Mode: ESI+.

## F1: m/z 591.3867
57.071 4 C4H9+
93.070 3 C7H9+
137.059 6 C8H9O2+
165.055 7 C9H9O3+
193.050 11 C10H9O4+
211.060 11 C10H11O5+
307.115 4 C14H20NaO6+
419.240 6 C22H36NaO6+
531.366 13 C30H52NaO6+
591.385 100 C32H56NaO8+ precursor
ID: Likely formula C32H56O8 ([M+Na]+, ion C32H56NaO8+). Retention time: 9.6 min.

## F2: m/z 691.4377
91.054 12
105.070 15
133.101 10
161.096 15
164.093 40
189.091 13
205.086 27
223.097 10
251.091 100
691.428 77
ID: Low-mass fragments fit 133.101 C10H13+, 105.070 C8H9+, 91.054 C7H7+. Retention time: 9.6 min.

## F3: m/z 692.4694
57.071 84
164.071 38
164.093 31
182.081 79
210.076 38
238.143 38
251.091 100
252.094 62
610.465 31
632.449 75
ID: Precursor loses C2H4O2 to 632.449. Low-mass fragments fit 57.071 C4H9+. Retention time: 9.6 min.

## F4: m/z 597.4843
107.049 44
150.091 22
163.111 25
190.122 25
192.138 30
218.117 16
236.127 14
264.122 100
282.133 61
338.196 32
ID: Ranked ion formulas (unconfirmed): C34H65N2O6+ 0.29. Low-mass fragments fit 107.049 C7H7O+. Retention time: 9.6 min.

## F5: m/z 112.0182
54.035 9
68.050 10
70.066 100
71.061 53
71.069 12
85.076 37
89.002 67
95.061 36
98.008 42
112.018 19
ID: Unknown. Retention time: 9.6 min.

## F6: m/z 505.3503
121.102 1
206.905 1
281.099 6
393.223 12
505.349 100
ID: Best ion formula, uncertain: C28H50NaO6+. A better scan would help confirm this. Retention time: 9.6 min.

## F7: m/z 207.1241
59.061 23 C2H7N2+
73.065 23 C4H9O+
83.061 48 C4H7N2+
111.092 27 C6H11N2+
115.964 31
124.087 49 C6H10N3+
148.087 45 C8H10N3+
165.113 100 C8H13N4+
166.097 33 C8H12N3O+
207.123 65 C10H15N4O+ precursor
ID: Ion formula C10H15N4O+; adduct and structure open. A better scan would help confirm this. Retention time: 9.6 min.

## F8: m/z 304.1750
58.066 3
69.034 11 C4H5O+
91.055 9 C7H7+
113.060 100 C6H9O2+
ID: Likely C=C(C)C(=O)OCCOCCOCCOC(=O)C(=C)C (C14H22O6, [M+NH4]+). Class: Carboxylic acids and derivatives. Retention time: 9.6 min.
Ranked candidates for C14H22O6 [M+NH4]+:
  C=C(C)C(=O)OCCOCCOCCOC(=O)C(=C)C 0.75
  not listed 0.25

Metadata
Mass spectrometer: Q Exactive Plus
Setting: city: Limerick
Material: backyard soil
Extract: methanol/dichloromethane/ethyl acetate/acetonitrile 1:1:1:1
State: PA
Method: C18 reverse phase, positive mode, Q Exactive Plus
Data set: Universtiy of Oklahoma USA soils 2019
